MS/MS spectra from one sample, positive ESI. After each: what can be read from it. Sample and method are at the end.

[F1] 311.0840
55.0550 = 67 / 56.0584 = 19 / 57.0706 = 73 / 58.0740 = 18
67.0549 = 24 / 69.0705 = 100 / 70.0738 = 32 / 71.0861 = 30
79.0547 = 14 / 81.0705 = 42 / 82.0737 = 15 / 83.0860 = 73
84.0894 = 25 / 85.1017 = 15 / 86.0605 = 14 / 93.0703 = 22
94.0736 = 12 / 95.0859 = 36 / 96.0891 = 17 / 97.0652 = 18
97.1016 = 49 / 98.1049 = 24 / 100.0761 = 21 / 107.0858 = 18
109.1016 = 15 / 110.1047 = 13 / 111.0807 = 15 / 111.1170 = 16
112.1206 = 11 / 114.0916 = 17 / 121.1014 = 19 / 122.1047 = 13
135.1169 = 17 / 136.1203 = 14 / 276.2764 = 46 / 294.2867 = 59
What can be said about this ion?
By mass alone: 109.1016 C8H13+, 107.0858 C8H11+, 97.1016 C7H13+, 95.0859 C7H11+, 93.0703 C7H9+, 86.0605 C4H8NO+, 85.1017 C6H13+, 83.0860 C6H11+, 81.0705 C6H9+, 79.0547 C6H7+, 71.0861 C5H11+, 69.0705 C5H9+, 67.0549 C5H7+, 57.0706 C4H9+, 55.0550 C4H7+. tR 515 s.

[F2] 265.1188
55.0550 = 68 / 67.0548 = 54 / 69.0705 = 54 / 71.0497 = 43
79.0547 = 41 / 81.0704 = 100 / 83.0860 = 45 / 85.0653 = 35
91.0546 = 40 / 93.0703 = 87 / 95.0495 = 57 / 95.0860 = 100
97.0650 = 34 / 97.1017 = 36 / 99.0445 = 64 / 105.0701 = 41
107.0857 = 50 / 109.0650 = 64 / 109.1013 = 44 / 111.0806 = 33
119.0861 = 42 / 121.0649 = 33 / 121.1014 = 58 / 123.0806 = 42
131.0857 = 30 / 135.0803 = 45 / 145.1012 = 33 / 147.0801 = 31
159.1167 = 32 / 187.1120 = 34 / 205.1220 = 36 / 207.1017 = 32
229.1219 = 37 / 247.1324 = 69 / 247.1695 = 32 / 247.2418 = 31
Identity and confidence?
Likely Phenylacetylglutamine, NC(=O)CCC(NC(=O)Cc1ccccc1)C(=O)O (C13H16N2O4, [M+H]+). A better scan would help confirm this. Confidence 0.75. tR 515 s.
Peak assignments: 55.0550 C4H7+; 67.0548 C5H7+; 69.0705 C5H9+; 71.0497 C4H7O+; 79.0547 C6H7+ (*c1ccccc1); 81.0704 C6H9+; 83.0860 C6H11+; 85.0653 C5H9O+; 91.0546 C7H7+ benzyl/tropylium; 93.0703 C7H9+ (*Cc1ccccc1); 95.0495 C6H7O+; 95.0860 C7H11+; 97.0650 C6H9O+; 97.1017 C7H13+; 99.0445 C5H7O2+; 105.0701 C8H9+; 107.0857 C8H11+; 109.0650 C7H9O+; 109.1013 C8H13+; 111.0806 C7H11O+; 119.0861 C9H11+; 121.0649 C8H9O+ (*C(=O)Cc1ccccc1); 131.0857 C10H11+; 135.0803 C9H11O+; 145.1012 C11H13+; 147.0801 C10H11O+; 159.1167 C12H15+; 207.1017 C12H15O3+ loss of CH2N2O
Possible structures for C13H16N2O4 [M+H]+ (probability): 0.75 Phenylacetylglutamine, NC(=O)CCC(NC(=O)Cc1ccccc1)C(=O)O; 0.25 other

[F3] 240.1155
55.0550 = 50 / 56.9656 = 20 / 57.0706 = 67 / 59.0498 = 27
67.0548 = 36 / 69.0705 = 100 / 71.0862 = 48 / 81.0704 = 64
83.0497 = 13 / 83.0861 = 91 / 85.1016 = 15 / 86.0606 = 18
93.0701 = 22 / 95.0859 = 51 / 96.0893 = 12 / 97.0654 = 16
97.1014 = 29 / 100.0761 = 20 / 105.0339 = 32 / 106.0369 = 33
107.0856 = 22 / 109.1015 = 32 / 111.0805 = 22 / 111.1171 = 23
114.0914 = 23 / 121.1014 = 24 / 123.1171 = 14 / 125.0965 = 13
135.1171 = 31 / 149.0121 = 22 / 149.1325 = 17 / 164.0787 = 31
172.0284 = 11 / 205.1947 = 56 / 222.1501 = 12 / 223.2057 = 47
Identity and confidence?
Ion formula probably C13H19ClNO+. Confidence 0.53. tR 515 s.
Peak assignments: 55.0550 C4H7+; 57.0706 C4H9+; 59.0498 C3H7O+; 67.0548 C5H7+; 69.0705 C5H9+; 71.0862 C5H11+; 81.0704 C6H9+; 83.0497 C5H7O+; 83.0861 C6H11+; 85.1016 C6H13+; 86.0606 C4H8NO+; 93.0701 C7H9+; 95.0859 C7H11+; 97.0654 C6H9O+; 97.1014 C7H13+; 100.0761 C5H10NO+; 105.0339 C7H5O+; 107.0856 C8H11+; 109.1015 C8H13+; 111.0805 C7H11O+; 111.1171 C8H15+; 114.0914 C6H12NO+; 123.1171 C9H15+; 125.0965 C8H13O+; 135.1171 C10H15+; 149.1325 C11H17+ loss of C2H2ClNO

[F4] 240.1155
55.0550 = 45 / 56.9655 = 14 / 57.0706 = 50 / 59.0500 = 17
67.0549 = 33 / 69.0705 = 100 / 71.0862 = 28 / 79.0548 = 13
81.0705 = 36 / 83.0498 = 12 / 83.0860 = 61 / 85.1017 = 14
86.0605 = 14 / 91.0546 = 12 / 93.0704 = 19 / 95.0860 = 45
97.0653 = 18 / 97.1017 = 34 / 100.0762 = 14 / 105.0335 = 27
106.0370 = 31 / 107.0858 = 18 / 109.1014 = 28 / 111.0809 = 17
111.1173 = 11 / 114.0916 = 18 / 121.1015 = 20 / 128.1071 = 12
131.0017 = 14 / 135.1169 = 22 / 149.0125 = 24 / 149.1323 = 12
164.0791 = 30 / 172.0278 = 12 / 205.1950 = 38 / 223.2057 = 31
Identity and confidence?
Ion formula probably C13H19ClNO+. A better scan would help confirm this. Confidence 0.74. tR 514 s.
Peak assignments: 55.0550 C4H7+; 57.0706 C4H9+; 59.0500 C3H7O+; 67.0549 C5H7+; 69.0705 C5H9+; 71.0862 C5H11+; 79.0548 C6H7+; 81.0705 C6H9+; 83.0498 C5H7O+; 83.0860 C6H11+; 85.1017 C6H13+; 86.0605 C4H8NO+; 91.0546 C7H7+; 93.0704 C7H9+; 95.0860 C7H11+; 97.0653 C6H9O+; 97.1017 C7H13+; 100.0762 C5H10NO+; 105.0335 C7H5O+; 107.0858 C8H11+; 109.1014 C8H13+; 111.0809 C7H11O+; 111.1173 C8H15+; 114.0916 C6H12NO+; 128.1071 C7H14NO+; 135.1169 C10H15+; 149.1323 C11H17+ loss of C2H2ClNO

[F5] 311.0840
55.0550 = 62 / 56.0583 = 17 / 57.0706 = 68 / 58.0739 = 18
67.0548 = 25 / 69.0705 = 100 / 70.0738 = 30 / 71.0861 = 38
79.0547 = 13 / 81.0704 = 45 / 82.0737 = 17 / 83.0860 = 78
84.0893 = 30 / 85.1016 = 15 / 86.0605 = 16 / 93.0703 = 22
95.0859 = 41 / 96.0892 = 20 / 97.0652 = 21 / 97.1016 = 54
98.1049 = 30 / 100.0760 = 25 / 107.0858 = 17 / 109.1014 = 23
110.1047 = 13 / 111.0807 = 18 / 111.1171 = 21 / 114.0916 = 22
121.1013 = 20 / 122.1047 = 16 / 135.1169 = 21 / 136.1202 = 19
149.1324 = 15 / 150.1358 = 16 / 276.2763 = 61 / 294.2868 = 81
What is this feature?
By mass alone: 109.1014 C8H13+, 107.0858 C8H11+, 97.1016 C7H13+, 95.0859 C7H11+, 93.0703 C7H9+, 86.0605 C4H8NO+, 85.1016 C6H13+, 83.0860 C6H11+, 81.0704 C6H9+, 79.0547 C6H7+, 71.0861 C5H11+, 69.0705 C5H9+, 67.0548 C5H7+, 57.0706 C4H9+, 55.0550 C4H7+. tR 514 s.

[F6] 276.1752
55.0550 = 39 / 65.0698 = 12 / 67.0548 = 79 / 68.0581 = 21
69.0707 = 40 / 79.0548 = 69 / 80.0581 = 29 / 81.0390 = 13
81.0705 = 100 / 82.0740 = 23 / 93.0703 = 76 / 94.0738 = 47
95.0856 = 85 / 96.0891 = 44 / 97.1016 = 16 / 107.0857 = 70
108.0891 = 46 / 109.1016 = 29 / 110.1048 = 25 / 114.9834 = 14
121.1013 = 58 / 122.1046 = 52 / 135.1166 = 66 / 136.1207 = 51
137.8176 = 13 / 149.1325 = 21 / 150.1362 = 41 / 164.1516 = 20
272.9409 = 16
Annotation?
The ion is C20H22N+. A better scan would help confirm this. Confidence 0.96. tR 514 s.
Peak assignments: 55.0550 C4H7+; 67.0548 C5H7+; 69.0707 C5H9+; 79.0548 C6H7+; 81.0705 C6H9+; 93.0703 C7H9+; 95.0856 C7H11+; 97.1016 C7H13+; 107.0857 C8H11+; 109.1016 C8H13+; 135.1166 C10H15+; 149.1325 C11H17+

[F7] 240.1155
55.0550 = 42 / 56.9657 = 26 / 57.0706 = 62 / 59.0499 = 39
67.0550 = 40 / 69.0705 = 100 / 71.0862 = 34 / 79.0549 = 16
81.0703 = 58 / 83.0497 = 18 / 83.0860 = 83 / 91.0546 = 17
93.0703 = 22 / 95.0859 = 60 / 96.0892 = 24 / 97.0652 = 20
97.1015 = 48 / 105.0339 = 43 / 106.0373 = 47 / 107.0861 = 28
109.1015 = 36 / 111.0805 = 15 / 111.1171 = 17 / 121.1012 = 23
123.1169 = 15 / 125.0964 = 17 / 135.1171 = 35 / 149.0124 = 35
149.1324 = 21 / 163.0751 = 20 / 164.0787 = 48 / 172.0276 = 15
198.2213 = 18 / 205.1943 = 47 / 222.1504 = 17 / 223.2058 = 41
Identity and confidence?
Ion formula probably C13H19ClNO+. A better scan would help confirm this. Confidence 0.74. tR 516 s.
Peak assignments: 55.0550 C4H7+; 57.0706 C4H9+; 59.0499 C3H7O+; 67.0550 C5H7+; 69.0705 C5H9+; 71.0862 C5H11+; 79.0549 C6H7+; 81.0703 C6H9+; 83.0497 C5H7O+; 83.0860 C6H11+; 91.0546 C7H7+; 93.0703 C7H9+; 95.0859 C7H11+; 97.0652 C6H9O+; 97.1015 C7H13+; 105.0339 C7H5O+; 107.0861 C8H11+; 109.1015 C8H13+; 111.0805 C7H11O+; 111.1171 C8H15+; 123.1169 C9H15+; 125.0964 C8H13O+; 135.1171 C10H15+; 149.1324 C11H17+ loss of C2H2ClNO

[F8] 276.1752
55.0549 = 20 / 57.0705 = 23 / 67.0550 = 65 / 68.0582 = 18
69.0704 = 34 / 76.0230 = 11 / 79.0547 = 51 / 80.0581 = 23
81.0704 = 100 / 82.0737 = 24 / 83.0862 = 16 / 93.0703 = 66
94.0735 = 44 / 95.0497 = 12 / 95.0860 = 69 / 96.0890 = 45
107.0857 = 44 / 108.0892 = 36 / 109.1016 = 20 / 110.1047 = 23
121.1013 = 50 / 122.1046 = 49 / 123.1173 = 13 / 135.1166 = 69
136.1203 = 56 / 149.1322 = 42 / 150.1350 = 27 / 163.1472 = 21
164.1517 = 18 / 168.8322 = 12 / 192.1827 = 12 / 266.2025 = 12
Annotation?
The ion is C20H22N+. A better scan would help confirm this. Confidence 0.96. tR 515 s.
Peak assignments: 55.0549 C4H7+; 57.0705 C4H9+; 67.0550 C5H7+; 69.0704 C5H9+; 79.0547 C6H7+; 81.0704 C6H9+; 83.0862 C6H11+; 93.0703 C7H9+; 95.0860 C7H11+; 107.0857 C8H11+; 109.1016 C8H13+; 123.1173 C9H15+; 135.1166 C10H15+; 149.1322 C11H17+

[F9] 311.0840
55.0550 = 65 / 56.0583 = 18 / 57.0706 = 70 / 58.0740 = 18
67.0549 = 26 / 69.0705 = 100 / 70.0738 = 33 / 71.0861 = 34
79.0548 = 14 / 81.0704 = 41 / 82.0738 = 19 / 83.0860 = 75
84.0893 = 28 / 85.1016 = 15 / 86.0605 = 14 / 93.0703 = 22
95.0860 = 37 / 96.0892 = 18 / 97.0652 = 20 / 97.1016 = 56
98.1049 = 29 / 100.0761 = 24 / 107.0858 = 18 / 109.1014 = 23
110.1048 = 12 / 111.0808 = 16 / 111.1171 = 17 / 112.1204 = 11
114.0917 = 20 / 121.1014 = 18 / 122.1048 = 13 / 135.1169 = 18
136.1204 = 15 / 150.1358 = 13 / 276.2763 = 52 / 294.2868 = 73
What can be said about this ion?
By mass alone: 109.1014 C8H13+, 107.0858 C8H11+, 97.1016 C7H13+, 95.0860 C7H11+, 93.0703 C7H9+, 86.0605 C4H8NO+, 85.1016 C6H13+, 83.0860 C6H11+, 81.0704 C6H9+, 79.0548 C6H7+, 71.0861 C5H11+, 69.0705 C5H9+, 67.0549 C5H7+, 57.0706 C4H9+, 55.0550 C4H7+. tR 514 s.

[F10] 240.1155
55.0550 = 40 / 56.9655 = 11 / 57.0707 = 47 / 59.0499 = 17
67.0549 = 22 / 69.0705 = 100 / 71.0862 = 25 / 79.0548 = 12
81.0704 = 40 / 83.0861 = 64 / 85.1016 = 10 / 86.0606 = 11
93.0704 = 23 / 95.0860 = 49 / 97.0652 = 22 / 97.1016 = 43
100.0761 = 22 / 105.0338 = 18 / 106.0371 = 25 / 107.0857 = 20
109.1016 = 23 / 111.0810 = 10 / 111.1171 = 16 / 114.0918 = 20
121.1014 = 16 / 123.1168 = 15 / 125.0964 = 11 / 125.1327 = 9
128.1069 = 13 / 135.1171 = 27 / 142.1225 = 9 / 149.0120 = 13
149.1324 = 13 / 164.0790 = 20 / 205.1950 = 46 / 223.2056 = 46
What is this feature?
Ion formula probably C13H19ClNO+. A better scan would help confirm this. Confidence 0.74. tR 515 s.
Peak assignments: 55.0550 C4H7+; 57.0707 C4H9+; 59.0499 C3H7O+; 67.0549 C5H7+; 69.0705 C5H9+; 71.0862 C5H11+; 79.0548 C6H7+; 81.0704 C6H9+; 83.0861 C6H11+; 85.1016 C6H13+; 86.0606 C4H8NO+; 93.0704 C7H9+; 95.0860 C7H11+; 97.0652 C6H9O+; 97.1016 C7H13+; 100.0761 C5H10NO+; 105.0338 C7H5O+; 107.0857 C8H11+; 109.1016 C8H13+; 111.0810 C7H11O+; 111.1171 C8H15+; 114.0918 C6H12NO+; 123.1168 C9H15+; 125.0964 C8H13O+; 125.1327 C9H17+; 128.1069 C7H14NO+; 135.1171 C10H15+; 142.1225 C8H16NO+ loss of C5H3Cl; 149.1324 C11H17+ loss of C2H2ClNO

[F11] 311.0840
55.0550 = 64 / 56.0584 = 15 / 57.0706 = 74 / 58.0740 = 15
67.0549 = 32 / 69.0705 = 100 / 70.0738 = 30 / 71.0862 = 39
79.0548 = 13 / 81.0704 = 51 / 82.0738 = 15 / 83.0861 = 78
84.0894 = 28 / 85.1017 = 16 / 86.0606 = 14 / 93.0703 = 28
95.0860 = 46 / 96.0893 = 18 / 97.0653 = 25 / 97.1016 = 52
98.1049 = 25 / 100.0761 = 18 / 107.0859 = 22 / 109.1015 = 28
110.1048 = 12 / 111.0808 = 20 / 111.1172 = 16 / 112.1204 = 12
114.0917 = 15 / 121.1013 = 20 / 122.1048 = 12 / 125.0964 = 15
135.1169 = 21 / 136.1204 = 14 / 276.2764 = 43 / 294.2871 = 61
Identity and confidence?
By mass alone: 109.1015 C8H13+, 107.0859 C8H11+, 97.1016 C7H13+, 95.0860 C7H11+, 93.0703 C7H9+, 86.0606 C4H8NO+, 85.1017 C6H13+, 83.0861 C6H11+, 81.0704 C6H9+, 79.0548 C6H7+, 71.0862 C5H11+, 69.0705 C5H9+, 67.0549 C5H7+, 57.0706 C4H9+, 55.0550 C4H7+. tR 513 s.

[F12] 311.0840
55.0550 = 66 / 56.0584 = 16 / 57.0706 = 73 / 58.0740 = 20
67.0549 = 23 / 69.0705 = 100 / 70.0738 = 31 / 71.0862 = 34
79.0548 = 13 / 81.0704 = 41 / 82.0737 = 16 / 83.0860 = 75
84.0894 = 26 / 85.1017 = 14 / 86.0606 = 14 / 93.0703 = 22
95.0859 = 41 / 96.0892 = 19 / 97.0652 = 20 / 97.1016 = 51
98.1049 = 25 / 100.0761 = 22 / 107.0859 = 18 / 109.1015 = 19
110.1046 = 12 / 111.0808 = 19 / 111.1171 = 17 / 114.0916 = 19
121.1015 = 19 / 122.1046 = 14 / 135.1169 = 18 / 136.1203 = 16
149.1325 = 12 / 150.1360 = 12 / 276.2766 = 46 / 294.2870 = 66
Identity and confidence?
By mass alone: 109.1015 C8H13+, 107.0859 C8H11+, 97.1016 C7H13+, 95.0859 C7H11+, 93.0703 C7H9+, 86.0606 C4H8NO+, 85.1017 C6H13+, 83.0860 C6H11+, 81.0704 C6H9+, 79.0548 C6H7+, 71.0862 C5H11+, 69.0705 C5H9+, 67.0549 C5H7+, 57.0706 C4H9+, 55.0550 C4H7+. tR 516 s.

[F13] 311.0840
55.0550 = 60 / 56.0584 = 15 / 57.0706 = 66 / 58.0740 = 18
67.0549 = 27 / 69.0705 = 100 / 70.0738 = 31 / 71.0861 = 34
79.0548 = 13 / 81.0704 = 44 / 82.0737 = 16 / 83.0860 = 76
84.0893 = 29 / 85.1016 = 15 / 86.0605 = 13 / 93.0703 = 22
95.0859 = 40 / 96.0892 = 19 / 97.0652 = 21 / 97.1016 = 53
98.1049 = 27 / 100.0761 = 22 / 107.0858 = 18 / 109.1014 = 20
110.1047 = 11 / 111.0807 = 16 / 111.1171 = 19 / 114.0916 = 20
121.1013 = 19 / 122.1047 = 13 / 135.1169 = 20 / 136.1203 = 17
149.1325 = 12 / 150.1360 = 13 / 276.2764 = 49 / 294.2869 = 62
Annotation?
By mass alone: 109.1014 C8H13+, 107.0858 C8H11+, 97.1016 C7H13+, 95.0859 C7H11+, 93.0703 C7H9+, 86.0605 C4H8NO+, 85.1016 C6H13+, 83.0860 C6H11+, 81.0704 C6H9+, 79.0548 C6H7+, 71.0861 C5H11+, 69.0705 C5H9+, 67.0549 C5H7+, 57.0706 C4H9+, 55.0550 C4H7+. tR 513 s.

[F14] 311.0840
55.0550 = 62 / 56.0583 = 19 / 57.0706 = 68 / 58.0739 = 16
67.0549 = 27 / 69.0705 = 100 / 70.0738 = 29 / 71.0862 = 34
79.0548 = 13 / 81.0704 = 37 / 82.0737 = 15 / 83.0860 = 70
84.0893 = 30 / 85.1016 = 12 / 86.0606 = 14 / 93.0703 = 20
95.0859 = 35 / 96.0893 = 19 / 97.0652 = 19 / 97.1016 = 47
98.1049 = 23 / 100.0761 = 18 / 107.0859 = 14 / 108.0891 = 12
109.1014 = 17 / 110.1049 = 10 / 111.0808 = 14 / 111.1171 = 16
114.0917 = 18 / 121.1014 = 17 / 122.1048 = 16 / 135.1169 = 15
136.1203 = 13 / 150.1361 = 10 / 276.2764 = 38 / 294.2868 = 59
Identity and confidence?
By mass alone: 109.1014 C8H13+, 107.0859 C8H11+, 97.1016 C7H13+, 95.0859 C7H11+, 93.0703 C7H9+, 86.0606 C4H8NO+, 85.1016 C6H13+, 83.0860 C6H11+, 81.0704 C6H9+, 79.0548 C6H7+, 71.0862 C5H11+, 69.0705 C5H9+, 67.0549 C5H7+, 57.0706 C4H9+, 55.0550 C4H7+. tR 516 s.

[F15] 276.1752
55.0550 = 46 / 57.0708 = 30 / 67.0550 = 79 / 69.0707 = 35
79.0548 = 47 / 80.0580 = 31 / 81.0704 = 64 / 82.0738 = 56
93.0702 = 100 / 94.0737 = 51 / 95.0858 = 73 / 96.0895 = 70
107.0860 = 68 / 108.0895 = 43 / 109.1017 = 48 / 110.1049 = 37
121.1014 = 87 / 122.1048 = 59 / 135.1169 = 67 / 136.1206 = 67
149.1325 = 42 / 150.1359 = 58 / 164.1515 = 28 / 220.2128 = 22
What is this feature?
The ion is C20H22N+. A better scan would help confirm this. Confidence 0.95. tR 516 s.
Peak assignments: 55.0550 C4H7+; 57.0708 C4H9+; 67.0550 C5H7+; 69.0707 C5H9+; 79.0548 C6H7+; 81.0704 C6H9+; 93.0702 C7H9+; 95.0858 C7H11+; 107.0860 C8H11+; 109.1017 C8H13+; 135.1169 C10H15+; 149.1325 C11H17+

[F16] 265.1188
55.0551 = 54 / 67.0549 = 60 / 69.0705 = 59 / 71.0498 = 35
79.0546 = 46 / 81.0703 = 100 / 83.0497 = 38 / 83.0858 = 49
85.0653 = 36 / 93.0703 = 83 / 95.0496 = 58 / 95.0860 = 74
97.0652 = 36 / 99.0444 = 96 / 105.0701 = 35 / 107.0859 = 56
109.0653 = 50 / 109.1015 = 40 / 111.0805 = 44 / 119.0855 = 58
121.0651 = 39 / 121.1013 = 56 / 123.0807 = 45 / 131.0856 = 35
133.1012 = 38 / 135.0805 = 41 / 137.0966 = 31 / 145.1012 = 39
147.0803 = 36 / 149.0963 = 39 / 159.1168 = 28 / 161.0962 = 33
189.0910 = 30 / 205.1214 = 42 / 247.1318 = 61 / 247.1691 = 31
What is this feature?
Likely Phenylacetylglutamine, NC(=O)CCC(NC(=O)Cc1ccccc1)C(=O)O (C13H16N2O4, [M+H]+). A better scan would help confirm this. Confidence 0.75. tR 515 s.
Peak assignments: 55.0551 C4H7+; 67.0549 C5H7+; 69.0705 C5H9+; 71.0498 C4H7O+; 79.0546 C6H7+ (*c1ccccc1); 81.0703 C6H9+; 83.0497 C5H7O+; 83.0858 C6H11+; 85.0653 C5H9O+; 93.0703 C7H9+ (*Cc1ccccc1); 95.0496 C6H7O+; 95.0860 C7H11+; 97.0652 C6H9O+; 99.0444 C5H7O2+; 105.0701 C8H9+; 107.0859 C8H11+; 109.0653 C7H9O+; 109.1015 C8H13+; 111.0805 C7H11O+; 119.0855 C9H11+; 121.0651 C8H9O+ (*C(=O)Cc1ccccc1); 131.0856 C10H11+; 133.1012 C10H13+; 135.0805 C9H11O+; 137.0966 C9H13O+; 145.1012 C11H13+; 147.0803 C10H11O+; 149.0963 C10H13O+; 159.1168 C12H15+; 161.0962 C11H13O+; 189.0910 C12H13O2+ loss of CH4N2O2
Possible structures for C13H16N2O4 [M+H]+ (probability): 0.75 Phenylacetylglutamine, NC(=O)CCC(NC(=O)Cc1ccccc1)C(=O)O; 0.25 other

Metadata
Source given for the study: chemicals
Mass spectrometer: Q Exactive Plus
Material: phenylacetyl L-glutamine
Time: 10080 min
Setting: Floor surface
Dose: 1 uM
Title: Swabbing Project Massive Documents data
Repository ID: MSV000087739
